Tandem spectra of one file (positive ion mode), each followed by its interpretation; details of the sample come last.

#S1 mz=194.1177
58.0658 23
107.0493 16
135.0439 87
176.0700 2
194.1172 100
Tentatively (4-carboxyphenyl)methyl-trimethylazanium, C[N+](C)(C)Cc1ccc(C(=O)O)cc1 (C11H16NO2, [M]+). Estimated probability 0.58. Eluted at 553 s.
Peaks: 58.0658 = C3H8N+; 107.0493 = C7H7O+ loss of C4H9NO; 135.0439 = C8H7O2+ loss of C3H9N; 194.1172 = C11H16NO2+ (precursor)
Ranked candidates for C11H16NO2 [M]+: (4-carboxyphenyl)methyl-trimethylazanium, C[N+](C)(C)Cc1ccc(C(=O)O)cc1 (58%); (3-carboxyphenyl)methyl-trimethylazanium, C[N+](C)(C)Cc1cccc(C(=O)O)c1 (6%); none of these (36%)

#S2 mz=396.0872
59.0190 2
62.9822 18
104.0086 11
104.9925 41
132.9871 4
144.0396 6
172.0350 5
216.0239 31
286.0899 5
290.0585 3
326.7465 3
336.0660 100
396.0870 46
Neutral losses: C2H4O2 to 336.0660, C6H12O6 to 216.0239. Eluted at 553 s.

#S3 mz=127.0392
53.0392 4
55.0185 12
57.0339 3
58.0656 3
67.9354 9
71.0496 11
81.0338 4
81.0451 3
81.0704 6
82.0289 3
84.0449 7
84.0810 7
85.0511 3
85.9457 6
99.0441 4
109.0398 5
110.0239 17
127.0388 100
Neutral losses: CO to 99.0441, CH2O2 to 81.0338, C2H2O3 to 53.0392. By mass alone: 99.0441 C5H7O2+, 82.0289 C4H4NO+, 81.0451 C4H5N2+, 81.0338 C5H5O+, 71.0496 C4H7O+, 57.0339 C3H5O+. Eluted at 555 s.

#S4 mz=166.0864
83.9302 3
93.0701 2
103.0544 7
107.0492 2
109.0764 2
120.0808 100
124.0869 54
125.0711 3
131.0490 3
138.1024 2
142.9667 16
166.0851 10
Tentatively Phenylalanine, NC(Cc1ccccc1)C(=O)O (C9H11NO2, [M+H]+). Likely class: Carboxylic acids and derivatives. Estimated probability 0.53. Eluted at 555 s.
Peaks: 103.0544 = C8H7+ loss of CH5NO2; 120.0808 = C8H10N+ loss of CH2O2; 166.0851 = C9H12NO2+ (precursor)
Ranked candidates for C9H11NO2 [M+H]+: Phenylalanine, NC(Cc1ccccc1)C(=O)O (53%); none of these (47%)

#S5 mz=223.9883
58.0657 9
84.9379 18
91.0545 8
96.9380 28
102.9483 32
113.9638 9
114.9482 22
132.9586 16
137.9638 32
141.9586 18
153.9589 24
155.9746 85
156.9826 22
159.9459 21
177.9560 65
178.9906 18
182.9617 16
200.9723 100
Reads as inorganic or metal-containing ion. Estimated probability 0.80. Eluted at 555 s.

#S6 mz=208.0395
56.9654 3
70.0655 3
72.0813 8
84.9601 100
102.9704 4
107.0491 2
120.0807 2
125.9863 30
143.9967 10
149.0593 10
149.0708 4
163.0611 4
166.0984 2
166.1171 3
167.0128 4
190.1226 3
Reads as inorganic or metal-containing ion. Estimated probability 0.80. Eluted at 555 s.

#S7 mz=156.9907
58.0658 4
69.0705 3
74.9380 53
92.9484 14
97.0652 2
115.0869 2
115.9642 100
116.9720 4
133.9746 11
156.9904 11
Reads as inorganic or metal-containing ion. Estimated probability 0.80. Eluted at 555 s.

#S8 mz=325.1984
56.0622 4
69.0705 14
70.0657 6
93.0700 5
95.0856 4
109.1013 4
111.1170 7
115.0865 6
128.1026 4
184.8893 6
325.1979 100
By mass alone: 115.0865 C5H11N2O+, 111.1170 C8H15+, 109.1013 C8H13+, 95.0856 C7H11+, 93.0700 C7H9+, 70.0657 C4H8N+. Often a marker: 70.0657 (proline immonium); isomers are possible. Eluted at 557 s.

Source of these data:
Acquired on: Q Exactive Plus
Method: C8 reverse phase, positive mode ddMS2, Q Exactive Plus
Run type: blank
Project: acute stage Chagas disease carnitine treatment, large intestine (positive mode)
